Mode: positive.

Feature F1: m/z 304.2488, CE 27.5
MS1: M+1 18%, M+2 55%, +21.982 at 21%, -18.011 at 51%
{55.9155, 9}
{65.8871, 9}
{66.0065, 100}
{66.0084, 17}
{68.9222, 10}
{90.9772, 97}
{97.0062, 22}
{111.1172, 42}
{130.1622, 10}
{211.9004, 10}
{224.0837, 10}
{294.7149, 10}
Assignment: Ion formula probably C16H34NO4+. A better scan would help confirm this. Much of the strong signal is not assigned to this ion. Observed at 2085 s.

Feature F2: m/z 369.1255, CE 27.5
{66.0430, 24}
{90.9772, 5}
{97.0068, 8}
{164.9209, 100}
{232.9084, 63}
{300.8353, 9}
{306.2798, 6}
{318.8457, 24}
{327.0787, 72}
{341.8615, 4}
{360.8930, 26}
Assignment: Composition C21H22O4P+; not identified further. A better scan would help confirm this. Much of the strong signal is not assigned to this ion. The spectrum may be mixed. Observed at 2085 s.

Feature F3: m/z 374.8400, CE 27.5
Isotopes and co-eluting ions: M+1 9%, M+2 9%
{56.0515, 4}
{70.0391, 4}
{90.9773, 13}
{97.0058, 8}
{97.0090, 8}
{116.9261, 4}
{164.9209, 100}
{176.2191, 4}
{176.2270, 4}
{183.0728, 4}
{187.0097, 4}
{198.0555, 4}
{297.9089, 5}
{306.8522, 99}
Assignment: Reads as inorganic or metal-containing ion. (p = 0.80). Observed at 2087 s.

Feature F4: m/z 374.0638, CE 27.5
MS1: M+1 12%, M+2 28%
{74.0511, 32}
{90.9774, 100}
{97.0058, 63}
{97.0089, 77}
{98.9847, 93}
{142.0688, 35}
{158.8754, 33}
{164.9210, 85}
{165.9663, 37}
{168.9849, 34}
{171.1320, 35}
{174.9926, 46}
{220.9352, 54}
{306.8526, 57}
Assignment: Reads as inorganic or metal-containing ion. (p = 0.80). Observed at 2087 s.

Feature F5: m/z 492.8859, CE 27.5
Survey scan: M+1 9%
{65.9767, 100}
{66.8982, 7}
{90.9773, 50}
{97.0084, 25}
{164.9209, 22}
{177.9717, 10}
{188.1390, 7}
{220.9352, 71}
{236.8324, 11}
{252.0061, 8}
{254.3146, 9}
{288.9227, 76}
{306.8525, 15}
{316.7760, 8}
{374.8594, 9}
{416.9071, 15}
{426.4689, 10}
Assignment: Reads as inorganic or metal-containing ion. (p = 0.80). Observed at 2088 s.

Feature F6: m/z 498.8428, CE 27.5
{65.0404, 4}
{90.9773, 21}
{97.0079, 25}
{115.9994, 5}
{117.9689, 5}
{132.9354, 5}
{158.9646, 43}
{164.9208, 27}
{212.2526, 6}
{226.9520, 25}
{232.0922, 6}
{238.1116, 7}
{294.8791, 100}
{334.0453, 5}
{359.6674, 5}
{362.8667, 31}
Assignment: Reads as inorganic or metal-containing ion. (p = 0.80) The spectrum may be mixed. Observed at 2091 s.

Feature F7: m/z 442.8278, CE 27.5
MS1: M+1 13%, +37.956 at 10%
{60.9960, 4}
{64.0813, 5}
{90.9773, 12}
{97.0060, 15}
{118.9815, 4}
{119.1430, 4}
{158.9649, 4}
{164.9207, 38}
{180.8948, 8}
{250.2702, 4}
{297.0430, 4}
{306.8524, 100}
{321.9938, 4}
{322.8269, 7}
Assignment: Reads as inorganic or metal-containing ion. (p = 0.80). Observed at 2091 s.

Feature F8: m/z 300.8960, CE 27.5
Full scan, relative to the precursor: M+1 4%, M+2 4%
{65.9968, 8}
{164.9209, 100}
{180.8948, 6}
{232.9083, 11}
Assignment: Reads as inorganic or metal-containing ion. (p = 0.80). Observed at 2089 s.

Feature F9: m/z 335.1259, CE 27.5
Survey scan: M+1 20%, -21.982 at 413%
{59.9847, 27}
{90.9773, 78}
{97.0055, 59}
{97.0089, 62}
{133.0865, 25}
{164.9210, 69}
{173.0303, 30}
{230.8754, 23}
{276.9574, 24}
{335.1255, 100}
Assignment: Composition C19H20NaO4+; not identified further. This ion alone may not settle the call. Much of the strong signal is not assigned to this ion. Observed at 2082 s.

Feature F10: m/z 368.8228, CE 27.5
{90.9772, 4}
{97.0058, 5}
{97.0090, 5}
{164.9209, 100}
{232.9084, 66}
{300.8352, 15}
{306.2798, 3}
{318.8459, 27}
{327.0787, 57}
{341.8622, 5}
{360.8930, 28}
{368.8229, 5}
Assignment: Reads as inorganic or metal-containing ion. (p = 0.80) The spectrum may be mixed. Observed at 2090 s.

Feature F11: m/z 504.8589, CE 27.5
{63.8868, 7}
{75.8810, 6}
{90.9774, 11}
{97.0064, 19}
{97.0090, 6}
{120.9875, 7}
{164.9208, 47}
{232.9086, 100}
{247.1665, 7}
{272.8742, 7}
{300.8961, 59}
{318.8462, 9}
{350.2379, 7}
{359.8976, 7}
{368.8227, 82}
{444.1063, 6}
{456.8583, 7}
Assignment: Reads as inorganic or metal-containing ion. (p = 0.80) The spectrum may be mixed. Observed at 2088 s.

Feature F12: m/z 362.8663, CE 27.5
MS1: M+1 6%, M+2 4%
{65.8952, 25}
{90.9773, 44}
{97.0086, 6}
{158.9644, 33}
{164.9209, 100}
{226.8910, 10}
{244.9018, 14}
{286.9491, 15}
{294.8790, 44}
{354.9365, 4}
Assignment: Reads as inorganic or metal-containing ion. (p = 0.80). Observed at 2081 s.

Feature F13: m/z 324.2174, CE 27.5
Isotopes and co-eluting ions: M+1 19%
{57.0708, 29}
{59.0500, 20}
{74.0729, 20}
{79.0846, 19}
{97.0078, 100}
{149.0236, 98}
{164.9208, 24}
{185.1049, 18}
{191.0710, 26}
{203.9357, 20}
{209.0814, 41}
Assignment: Ion C18H30NO4+, likely [M+NH4]+ of C18H26O4; structure open. (p = 0.71). Observed at 2086 s.
Peak formulas, by exact mass: 57.0708 = C4H9+; 59.0500 = C3H7O+; 149.0236 = C8H5O3+; 209.0814 = C11H13O4+
Candidates for C18H26O4 [M+NH4]+, with the chance of each: 2-O-heptyl 1-O-propyl benzene-1,2-dicarboxylate, CCCCCCCOC(=O)c1ccccc1C(=O)OCCC 0.16; CCCOC(=O)c1ccccc1C(=O)OC(C(C)C)C(C)C 0.06; 4-O-heptyl 1-O-propyl benzene-1,4-dicarboxylate, CCCCCCCOC(=O)c1ccc(C(=O)OCCC)cc1 0.05; 3-O-heptyl 1-O-propyl benzene-1,3-dicarboxylate, CCCCCCCOC(=O)c1cccc(C(=O)OCCC)c1 0.03; other 0.70

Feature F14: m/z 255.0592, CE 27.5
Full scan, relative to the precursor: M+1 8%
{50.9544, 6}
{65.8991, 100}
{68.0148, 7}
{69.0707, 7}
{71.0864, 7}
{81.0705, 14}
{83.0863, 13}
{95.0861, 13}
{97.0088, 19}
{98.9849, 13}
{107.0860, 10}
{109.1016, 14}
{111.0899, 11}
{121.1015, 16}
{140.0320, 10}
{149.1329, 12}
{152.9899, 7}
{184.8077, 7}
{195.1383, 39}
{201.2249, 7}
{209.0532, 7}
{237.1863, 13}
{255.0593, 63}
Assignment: Formula: undetermined. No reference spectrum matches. Observed at 2084 s.

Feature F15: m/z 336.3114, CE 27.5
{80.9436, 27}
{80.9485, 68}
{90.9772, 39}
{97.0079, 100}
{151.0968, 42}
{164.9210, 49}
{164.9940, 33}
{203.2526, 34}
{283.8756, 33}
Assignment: Ion formula probably C18H42NO4+. The call may need more than this one scan. Much of the strong signal is not assigned to this ion. The spectrum may be mixed. Observed at 2090 s.

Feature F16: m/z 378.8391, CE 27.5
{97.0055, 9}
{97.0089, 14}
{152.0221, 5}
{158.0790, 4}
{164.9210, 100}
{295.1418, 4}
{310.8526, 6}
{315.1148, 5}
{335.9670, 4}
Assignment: Reads as inorganic or metal-containing ion. A better scan would help confirm this. (p = 0.78). Observed at 2088 s.

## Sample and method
Organism or sample type: Homo sapiens
Instrument: Thermo Q Exactive Orbitrap
Extract: ACN phase
Strain: TERT-hWA
Time: day 19
Material: Adipocyte spheroids
Method: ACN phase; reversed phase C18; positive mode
Treatment: adipogenic differentiation cocktail
Project: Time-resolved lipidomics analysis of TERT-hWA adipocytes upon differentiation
